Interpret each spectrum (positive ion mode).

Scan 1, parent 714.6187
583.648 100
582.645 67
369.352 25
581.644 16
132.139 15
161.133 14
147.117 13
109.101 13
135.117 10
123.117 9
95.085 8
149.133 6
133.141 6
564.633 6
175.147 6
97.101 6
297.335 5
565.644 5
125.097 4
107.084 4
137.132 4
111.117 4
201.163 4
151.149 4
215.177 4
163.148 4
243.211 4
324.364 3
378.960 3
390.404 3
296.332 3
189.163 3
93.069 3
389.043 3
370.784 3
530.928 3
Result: The ion is C49H80NO2+. Much of the strong signal is not assigned to this ion. tR 4306 s.

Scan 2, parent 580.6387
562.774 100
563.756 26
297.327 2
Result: Reads as inorganic or metal-containing ion. This scan alone may not settle the call. Estimated probability 0.78. tR 4310 s.

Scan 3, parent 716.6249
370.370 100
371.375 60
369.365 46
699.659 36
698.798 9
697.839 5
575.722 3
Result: Tentative composition C49H80NO2+. The selected precursor is its M+2 isotope peak. tR 4312 s.

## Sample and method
Organism: Homo sapiens
Acquired on: LTQ Orbitrap Velos
Study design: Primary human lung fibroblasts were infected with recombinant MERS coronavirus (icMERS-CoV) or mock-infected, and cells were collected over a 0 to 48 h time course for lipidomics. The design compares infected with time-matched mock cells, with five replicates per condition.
Run details: time: 0 h; material: primary lung fibroblasts; treatment: icMERS-CoV infection; method: lipidomics LC-MS/MS, positive mode, HSS T3, LTQ Orbitrap Velos
Study: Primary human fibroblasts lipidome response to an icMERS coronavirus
